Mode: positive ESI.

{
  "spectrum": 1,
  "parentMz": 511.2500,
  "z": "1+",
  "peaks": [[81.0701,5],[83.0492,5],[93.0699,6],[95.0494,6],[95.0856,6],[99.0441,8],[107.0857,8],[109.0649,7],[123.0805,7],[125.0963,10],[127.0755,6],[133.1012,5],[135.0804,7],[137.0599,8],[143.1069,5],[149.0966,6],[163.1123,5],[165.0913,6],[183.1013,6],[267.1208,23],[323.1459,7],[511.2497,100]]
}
Fragment formulas: 267.1208 C12H20NaO5+, 125.0963 C8H13O+, 99.0441 C5H7O2+. Ion formula probably C24H40NaO10+. Estimated probability 0.78. It comes off at 183 s.

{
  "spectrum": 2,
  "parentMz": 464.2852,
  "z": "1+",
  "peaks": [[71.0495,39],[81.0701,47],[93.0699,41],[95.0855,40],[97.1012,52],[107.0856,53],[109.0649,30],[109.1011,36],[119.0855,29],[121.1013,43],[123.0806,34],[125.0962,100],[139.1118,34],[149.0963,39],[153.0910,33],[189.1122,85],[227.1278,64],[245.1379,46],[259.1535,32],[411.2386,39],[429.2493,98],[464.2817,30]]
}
Mass differences fit H2O + NH3 to 429.2493. Peaks explained: 429.2493 C22H37O8+, 125.0962 C8H13O+. Ion formula probably C22H42NO9+. It comes off at 179 s.

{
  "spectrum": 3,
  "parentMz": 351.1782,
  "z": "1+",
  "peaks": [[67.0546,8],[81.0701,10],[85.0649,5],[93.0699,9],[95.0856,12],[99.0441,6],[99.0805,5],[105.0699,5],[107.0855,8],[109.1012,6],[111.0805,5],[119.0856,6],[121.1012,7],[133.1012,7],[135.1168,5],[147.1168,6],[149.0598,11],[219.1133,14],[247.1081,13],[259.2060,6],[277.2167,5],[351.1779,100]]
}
Ion C17H28NaO6+, likely [M+Na]+ of C17H28O6; structure open. Another ion of the same compound would help confirm this. Estimated probability 0.72. It comes off at 181 s.

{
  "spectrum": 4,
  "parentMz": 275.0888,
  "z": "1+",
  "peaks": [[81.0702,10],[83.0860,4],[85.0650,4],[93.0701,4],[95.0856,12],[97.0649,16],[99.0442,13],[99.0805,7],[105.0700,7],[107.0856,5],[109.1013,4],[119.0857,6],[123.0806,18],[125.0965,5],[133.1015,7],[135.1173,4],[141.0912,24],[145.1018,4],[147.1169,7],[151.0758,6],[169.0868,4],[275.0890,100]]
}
Peaks explained: 141.0912 C8H13O2+, 123.0806 C8H11O+, 97.0649 C6H9O+. Ion C13H16NaO5+, likely [M+Na]+ of C13H16O5; structure open. Estimated probability 0.81. It comes off at 182 s.

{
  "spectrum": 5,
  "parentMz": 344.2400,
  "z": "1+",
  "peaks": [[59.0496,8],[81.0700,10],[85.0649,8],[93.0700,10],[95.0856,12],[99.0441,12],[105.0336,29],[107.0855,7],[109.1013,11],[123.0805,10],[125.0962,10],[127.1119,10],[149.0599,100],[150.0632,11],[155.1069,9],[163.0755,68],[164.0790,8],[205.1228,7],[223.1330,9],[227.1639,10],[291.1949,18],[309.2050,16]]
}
Mass differences fit H2O + NH3 to 309.2050. Fragments with one fitting formula: 109.1013 C8H13+, 107.0855 C8H11+, 95.0856 C7H11+, 93.0700 C7H9+, 81.0700 C6H9+, 59.0496 C3H7O+. No formula scored well. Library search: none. It comes off at 179 s.

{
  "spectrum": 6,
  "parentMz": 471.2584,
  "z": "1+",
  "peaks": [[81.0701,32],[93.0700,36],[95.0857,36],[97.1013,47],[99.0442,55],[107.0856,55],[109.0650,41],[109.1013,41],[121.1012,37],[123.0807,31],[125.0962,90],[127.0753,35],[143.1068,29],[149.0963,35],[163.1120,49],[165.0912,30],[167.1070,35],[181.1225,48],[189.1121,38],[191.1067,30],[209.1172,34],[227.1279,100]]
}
Peaks explained: 227.1279 C12H19O4+, 125.0962 C8H13O+. Ion formula probably C24H39O9+. Estimated probability 0.88. It comes off at 184 s.

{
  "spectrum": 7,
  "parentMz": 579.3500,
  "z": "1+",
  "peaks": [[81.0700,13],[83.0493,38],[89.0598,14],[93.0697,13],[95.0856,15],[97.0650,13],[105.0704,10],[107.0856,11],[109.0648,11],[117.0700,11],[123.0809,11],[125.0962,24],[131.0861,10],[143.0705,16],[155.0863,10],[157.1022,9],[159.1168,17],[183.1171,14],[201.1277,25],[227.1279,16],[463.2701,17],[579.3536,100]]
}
Fragments with one fitting formula: 159.1168 C12H15+, 117.0700 C9H9+, 107.0856 C8H11+, 105.0704 C8H9+, 95.0856 C7H11+, 93.0697 C7H9+, 89.0598 C4H9O2+, 81.0700 C6H9+. Candidate ion formulas, none certain: C32H51O9+ (100% of fragment height). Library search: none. It comes off at 185 s.

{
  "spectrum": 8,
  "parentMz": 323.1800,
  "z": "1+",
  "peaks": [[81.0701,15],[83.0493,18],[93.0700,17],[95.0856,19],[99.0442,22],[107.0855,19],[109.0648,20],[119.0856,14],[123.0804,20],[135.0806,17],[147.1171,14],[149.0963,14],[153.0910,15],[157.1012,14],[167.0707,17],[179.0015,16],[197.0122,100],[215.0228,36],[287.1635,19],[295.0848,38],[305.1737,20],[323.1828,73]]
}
Fragments with one fitting formula: 157.1012 C12H13+, 147.1171 C11H15+, 119.0856 C9H11+, 107.0855 C8H11+, 95.0856 C7H11+, 93.0700 C7H9+, 81.0701 C6H9+. No formula scored well. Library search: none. It comes off at 178 s.

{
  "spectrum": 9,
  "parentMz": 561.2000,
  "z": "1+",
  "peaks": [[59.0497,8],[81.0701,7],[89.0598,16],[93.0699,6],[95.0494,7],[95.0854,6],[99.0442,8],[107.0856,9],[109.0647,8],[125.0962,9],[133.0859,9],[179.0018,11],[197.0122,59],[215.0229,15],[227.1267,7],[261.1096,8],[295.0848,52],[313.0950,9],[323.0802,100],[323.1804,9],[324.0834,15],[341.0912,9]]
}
Fragments with one fitting formula: 107.0856 C8H11+, 95.0854 C7H11+, 93.0699 C7H9+, 89.0598 C4H9O2+, 81.0701 C6H9+, 59.0497 C3H7O+. Candidate ion formulas, none certain: C34H29N2O6+ (96% of fragment height). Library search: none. It comes off at 178 s.

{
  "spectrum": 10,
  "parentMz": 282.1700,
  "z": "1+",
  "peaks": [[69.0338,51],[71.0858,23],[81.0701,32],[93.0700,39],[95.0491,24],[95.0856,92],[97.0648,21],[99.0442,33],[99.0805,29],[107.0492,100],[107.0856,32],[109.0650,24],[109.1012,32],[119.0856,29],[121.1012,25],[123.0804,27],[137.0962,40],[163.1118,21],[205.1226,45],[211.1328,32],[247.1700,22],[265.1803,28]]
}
Main product ions: 205.1226 C13H17O2+, 107.0492 C7H7O+, 95.0856 C7H11+, 69.0338 C4H5O+. Ion C15H24NO4+, likely [M+NH4]+ of C15H20O4; structure open. Estimated probability 0.76. It comes off at 185 s.

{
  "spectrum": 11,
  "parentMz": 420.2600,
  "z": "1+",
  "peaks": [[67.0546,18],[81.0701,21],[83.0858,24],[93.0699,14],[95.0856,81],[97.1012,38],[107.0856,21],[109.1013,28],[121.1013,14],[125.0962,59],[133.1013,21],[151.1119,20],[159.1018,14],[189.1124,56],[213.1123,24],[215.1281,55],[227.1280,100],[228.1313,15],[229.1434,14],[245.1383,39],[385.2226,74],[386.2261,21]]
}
Mass differences fit H2O + NH3 to 385.2226. Main product ions: 385.2226 C20H33O7+, 227.1280 C12H19O4+, 125.0962 C8H13O+, 95.0856 C7H11+. Ion formula probably C20H38NO8+. It comes off at 184 s.

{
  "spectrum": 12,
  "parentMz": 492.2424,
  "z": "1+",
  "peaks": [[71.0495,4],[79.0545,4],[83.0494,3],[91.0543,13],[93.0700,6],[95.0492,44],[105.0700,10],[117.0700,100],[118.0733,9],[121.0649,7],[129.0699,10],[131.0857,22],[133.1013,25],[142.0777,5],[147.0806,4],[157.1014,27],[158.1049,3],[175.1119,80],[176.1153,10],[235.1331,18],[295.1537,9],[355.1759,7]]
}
Assigned ions: 175.1119 C12H15O+, 117.0700 C9H9+, 95.0492 C6H7O+. Ion C22H38NO11+, likely [M+NH4]+ of C22H34O11; structure open. Estimated probability 0.88. It comes off at 181 s.

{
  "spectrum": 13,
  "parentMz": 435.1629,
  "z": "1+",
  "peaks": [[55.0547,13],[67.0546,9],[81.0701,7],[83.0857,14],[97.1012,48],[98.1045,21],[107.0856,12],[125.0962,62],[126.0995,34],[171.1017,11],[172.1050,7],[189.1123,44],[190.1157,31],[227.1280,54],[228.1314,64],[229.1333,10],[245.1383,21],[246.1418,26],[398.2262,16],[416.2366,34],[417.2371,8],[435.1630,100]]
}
Ion formula probably C20H28NaO9+. Another ion of the same compound would help confirm this. Estimated probability 0.62. It comes off at 181 s.

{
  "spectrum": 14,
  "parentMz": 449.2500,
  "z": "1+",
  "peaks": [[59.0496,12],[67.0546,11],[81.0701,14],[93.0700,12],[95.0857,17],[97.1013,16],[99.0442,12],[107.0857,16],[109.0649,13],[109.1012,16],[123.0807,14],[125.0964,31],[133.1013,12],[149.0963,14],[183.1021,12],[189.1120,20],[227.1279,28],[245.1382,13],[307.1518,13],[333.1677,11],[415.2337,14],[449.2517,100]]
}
Ion C23H38NaO7+, likely [M+Na]+ of C23H38O7; structure open. This scan alone may not settle the call. Estimated probability 0.71. It comes off at 186 s.

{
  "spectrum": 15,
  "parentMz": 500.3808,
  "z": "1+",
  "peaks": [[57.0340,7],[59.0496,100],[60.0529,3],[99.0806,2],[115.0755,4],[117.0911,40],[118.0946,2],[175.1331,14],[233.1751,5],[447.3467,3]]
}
Assigned ions: 233.1751 C12H25O4+, 175.1331 C9H19O3+, 117.0911 C6H13O2+, 59.0496 C3H7O+, 57.0340 C3H5O+. [M+NH4]+ of C24H50O9, probably PPG (8), CC(O)COC(C)COC(C)COC(C)COC(C)COC(C)COC(C)COC(C)CO. Class: Organooxygen compounds. Estimated probability 0.72. It comes off at 187 s.
Structure candidates for C24H50O9 [M+NH4]+, most likely first: PPG (8), CC(O)COC(C)COC(C)COC(C)COC(C)COC(C)COC(C)COC(C)CO (0.72); CC(O)COC(C)COC(C)COC(C)COCC(C)OCC(C)OCC(C)OCC(C)O (0.06); other (0.22)

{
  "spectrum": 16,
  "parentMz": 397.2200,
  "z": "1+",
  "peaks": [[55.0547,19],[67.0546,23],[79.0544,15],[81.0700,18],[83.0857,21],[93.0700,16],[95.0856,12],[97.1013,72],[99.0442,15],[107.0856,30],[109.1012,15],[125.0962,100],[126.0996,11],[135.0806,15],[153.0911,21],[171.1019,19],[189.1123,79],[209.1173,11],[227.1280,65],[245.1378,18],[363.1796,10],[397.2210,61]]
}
Ion formula probably C19H34NaO7+. This spectrum alone may not be enough to confirm it. Estimated probability 0.66. It comes off at 179 s.

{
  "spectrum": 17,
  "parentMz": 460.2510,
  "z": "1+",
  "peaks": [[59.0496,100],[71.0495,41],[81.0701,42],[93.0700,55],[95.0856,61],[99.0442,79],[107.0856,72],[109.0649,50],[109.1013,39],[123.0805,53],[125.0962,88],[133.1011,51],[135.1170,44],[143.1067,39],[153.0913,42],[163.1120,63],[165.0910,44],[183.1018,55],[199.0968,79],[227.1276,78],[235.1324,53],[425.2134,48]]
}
Mass differences fit H2O + NH3 to 425.2134. Main product ions: 125.0962 C8H13O+, 59.0496 C3H7O+. Ion formula probably C22H38NO9+. Estimated probability 0.78. It comes off at 182 s.

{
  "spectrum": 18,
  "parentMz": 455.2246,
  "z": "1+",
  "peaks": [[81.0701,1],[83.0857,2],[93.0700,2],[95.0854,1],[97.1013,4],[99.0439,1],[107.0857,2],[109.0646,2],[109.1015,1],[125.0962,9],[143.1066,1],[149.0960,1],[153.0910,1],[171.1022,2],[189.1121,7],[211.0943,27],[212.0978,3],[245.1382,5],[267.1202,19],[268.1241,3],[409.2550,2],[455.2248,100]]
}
Fragment formulas: 267.1202 C12H20NaO5+, 211.0943 C9H16NaO4+. Ion formula probably C21H36NaO9+. It comes off at 180 s.

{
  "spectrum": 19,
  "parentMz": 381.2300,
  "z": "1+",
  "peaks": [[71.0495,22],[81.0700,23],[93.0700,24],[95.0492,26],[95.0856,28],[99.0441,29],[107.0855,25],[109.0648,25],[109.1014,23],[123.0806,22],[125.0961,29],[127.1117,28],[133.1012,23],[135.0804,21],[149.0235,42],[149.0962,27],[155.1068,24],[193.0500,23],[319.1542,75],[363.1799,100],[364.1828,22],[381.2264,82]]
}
Ion formula probably C21H33O6+. This scan alone may not settle the call. Estimated probability 0.58. It comes off at 180 s.

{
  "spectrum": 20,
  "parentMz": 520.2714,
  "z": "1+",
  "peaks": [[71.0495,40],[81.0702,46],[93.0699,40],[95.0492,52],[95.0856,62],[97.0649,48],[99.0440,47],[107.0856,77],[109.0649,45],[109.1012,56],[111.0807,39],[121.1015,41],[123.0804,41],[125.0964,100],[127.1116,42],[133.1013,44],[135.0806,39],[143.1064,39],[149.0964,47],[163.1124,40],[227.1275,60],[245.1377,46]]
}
Ion formula probably C26H43NNaO6S+. Another ion of the same compound would help confirm this. Estimated probability 0.78. It comes off at 182 s.

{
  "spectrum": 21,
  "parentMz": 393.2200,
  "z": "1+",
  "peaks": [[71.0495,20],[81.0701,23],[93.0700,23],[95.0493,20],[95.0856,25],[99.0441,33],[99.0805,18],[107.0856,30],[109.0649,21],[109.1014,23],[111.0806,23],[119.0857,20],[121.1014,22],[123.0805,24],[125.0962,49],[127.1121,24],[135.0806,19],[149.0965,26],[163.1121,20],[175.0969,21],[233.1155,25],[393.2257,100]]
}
Fragments with one fitting formula: 121.1014 C9H13+, 119.0857 C9H11+, 109.1014 C8H13+, 107.0856 C8H11+, 95.0856 C7H11+, 93.0700 C7H9+, 81.0701 C6H9+. No formula scored well. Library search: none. It comes off at 186 s.

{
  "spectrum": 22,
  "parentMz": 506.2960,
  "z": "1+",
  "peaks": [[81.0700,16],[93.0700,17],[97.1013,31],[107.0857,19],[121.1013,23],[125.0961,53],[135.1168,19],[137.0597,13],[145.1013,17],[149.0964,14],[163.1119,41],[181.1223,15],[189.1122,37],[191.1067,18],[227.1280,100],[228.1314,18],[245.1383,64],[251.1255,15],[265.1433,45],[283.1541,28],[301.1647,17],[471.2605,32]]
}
Mass differences fit H2O + NH3 to 471.2605. Fragments: 245.1383 C12H21O5+, 227.1280 C12H19O4+. Ion formula probably C24H44NO10+. Estimated probability 0.81. It comes off at 178 s.

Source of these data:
Species: Homo sapiens
Mass spectrometer: Q Exactive
Extract: ethanol-water (9:1)
Method: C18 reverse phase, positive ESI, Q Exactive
Time: day 2
Material: oral cavity swab
Keywords: SEED, untargeted metabolomics, fecal
